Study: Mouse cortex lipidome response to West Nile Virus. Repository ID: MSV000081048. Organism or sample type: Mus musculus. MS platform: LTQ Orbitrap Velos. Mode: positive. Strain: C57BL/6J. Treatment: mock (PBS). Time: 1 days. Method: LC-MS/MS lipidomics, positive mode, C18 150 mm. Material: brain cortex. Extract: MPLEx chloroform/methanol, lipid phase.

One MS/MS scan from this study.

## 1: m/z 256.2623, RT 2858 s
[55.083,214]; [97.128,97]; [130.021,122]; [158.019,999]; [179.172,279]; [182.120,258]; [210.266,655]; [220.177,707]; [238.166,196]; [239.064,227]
Best ion formula, uncertain: C16H34NO+. This scan alone may not settle the call. Much of the strong signal is not assigned to this ion.
